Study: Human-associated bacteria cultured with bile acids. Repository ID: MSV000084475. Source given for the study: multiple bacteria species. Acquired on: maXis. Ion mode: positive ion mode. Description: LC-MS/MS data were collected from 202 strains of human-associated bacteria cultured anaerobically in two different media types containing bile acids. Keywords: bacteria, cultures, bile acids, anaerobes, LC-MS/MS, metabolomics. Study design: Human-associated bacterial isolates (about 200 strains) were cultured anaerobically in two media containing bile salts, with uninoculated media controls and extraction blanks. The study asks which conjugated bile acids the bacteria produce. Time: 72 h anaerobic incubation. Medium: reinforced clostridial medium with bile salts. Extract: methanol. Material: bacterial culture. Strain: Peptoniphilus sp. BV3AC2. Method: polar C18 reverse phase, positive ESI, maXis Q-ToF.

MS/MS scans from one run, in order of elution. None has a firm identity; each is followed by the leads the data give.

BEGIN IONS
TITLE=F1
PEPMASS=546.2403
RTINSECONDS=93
110.071 269 C5H8N3+
129.102 185 C6H13N2O+
171.078 174
185.089 262
187.071 130 C7H11N2O4+
187.107 373 C8H15N2O3+
189.087 265 C7H13N2O4+
195.111 121
199.071 152 C8H11N2O4+
203.104 190 C11H13N3O+•
227.070 150 C14H11O3+
235.093 653 C8H15N2O6+
241.087 119 C15H13O3+
244.135 141
252.724 119
301.114 132
313.116 123
332.147 999
333.163 174 C9H25N4O9+
359.031 126
424.236 185
502.269 143
END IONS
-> Tentative composition C22H36N5O11+. A better scan would help confirm this.

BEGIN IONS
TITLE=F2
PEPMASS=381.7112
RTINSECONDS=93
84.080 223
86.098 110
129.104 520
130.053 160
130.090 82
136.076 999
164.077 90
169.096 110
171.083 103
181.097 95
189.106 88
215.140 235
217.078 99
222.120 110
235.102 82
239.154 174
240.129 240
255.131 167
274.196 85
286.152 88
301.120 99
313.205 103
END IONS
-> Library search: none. No formula scored well. Small ions: 136.076 C8H10NO+, 84.080 C5H10N+. Possible markers: 136.076 (tyrosine immonium), 84.080 (lysine or pipecolate immonium).

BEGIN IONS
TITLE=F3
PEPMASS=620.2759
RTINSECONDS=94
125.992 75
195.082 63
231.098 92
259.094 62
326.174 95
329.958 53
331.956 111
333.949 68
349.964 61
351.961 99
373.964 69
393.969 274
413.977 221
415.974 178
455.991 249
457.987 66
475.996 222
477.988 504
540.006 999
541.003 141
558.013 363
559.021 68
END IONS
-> The ion is C25H42N5O13+. A better scan would help confirm this. Much of the strong signal is not assigned to this ion.

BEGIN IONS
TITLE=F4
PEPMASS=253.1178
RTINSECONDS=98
84.043 179 C4H6NO+
84.081 106 C5H10N+
86.096 106 C5H12N+
91.054 46 C7H7+
97.066 70 C6H9O+
103.043 47
107.050 77 C7H7O+
110.072 287
112.088 73
120.081 999 C8H10N+
121.081 93
127.088 78 C6H11N2O+
130.064 85 C9H8N+
131.002 51
131.054 54
136.932 49
138.063 46
162.093 66
166.085 221 C9H12NO2+ (C3H5NO2 lost)
195.113 121 C10H15N2O2+ (C2H2O2 lost)
197.065 58
216.936 51
END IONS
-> Likely formula C12H16N2O4 ([M+H]+, ion C12H17N2O4+). Likely class: Carboxylic acids and derivatives.

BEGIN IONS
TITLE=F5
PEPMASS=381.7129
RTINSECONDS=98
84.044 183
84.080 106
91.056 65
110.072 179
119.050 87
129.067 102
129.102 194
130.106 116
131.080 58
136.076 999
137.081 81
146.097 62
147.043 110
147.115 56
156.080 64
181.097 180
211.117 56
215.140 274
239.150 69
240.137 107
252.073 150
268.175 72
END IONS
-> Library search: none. No formula scored well. Small ions: 156.080 C11H10N+, 146.097 C10H12N+, 136.076 C8H10NO+, 129.102 C6H13N2O+, 84.044 C4H6NO+. Possible markers: 136.076 (tyrosine immonium), 84.044 (glutamate or glutamine fragment).

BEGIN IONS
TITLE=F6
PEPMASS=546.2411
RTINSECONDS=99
84.046 208
86.096 189 C5H12N+
101.070 81 C4H9N2O+
116.072 115
121.087 92 C5H13O3+
127.086 317 C6H11N2O+
157.099 294
169.102 91
185.093 413
186.097 138
187.107 586 C8H15N2O3+
204.098 80 C7H14N3O4+
217.088 105 C16H11N+•
235.093 715 C8H15N2O6+
271.147 80
281.050 90
314.140 103
332.145 999 C13H22N3O7+
333.148 222
360.106 116
406.943 102
431.199 95 C14H31N4O11+
END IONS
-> Tentative composition C22H36N5O11+.
Chance of each structure for C22H35N5O11 [M+H]+: CCC(NC(=O)CCC(N)C(=O)O)C(=O)N1CCCC1C(=O)NC(CO)C(=O)NC(CCC(=O)O)C(=O)O (in silico), p=0.06; CCCC(=O)NNC(CC(=O)O)C(=O)C(=O)C(CCC(=O)O)NC(=O)C(NC(=O)C(N)CC(=O)O)C(C)C, p=0.04; something else, p=0.90

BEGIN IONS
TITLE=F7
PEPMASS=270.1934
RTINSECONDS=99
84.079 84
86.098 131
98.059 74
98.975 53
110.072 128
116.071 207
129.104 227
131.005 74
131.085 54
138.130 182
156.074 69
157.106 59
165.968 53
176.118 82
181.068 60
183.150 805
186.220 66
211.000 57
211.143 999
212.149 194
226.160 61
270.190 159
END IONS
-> Tentative composition C12H24N5O2+. A better scan would help confirm this.

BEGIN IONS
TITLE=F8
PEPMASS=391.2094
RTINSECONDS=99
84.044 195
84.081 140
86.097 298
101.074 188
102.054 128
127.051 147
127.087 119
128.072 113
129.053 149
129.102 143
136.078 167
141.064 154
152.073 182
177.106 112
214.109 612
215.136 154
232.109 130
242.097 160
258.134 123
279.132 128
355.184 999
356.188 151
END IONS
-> Tentative composition C17H31N2O8+. A better scan would help confirm this.
